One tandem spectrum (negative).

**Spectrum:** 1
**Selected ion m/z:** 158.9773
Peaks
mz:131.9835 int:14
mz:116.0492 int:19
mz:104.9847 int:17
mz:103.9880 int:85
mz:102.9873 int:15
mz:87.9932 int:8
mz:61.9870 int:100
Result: Reads as inorganic or metal-containing ion.
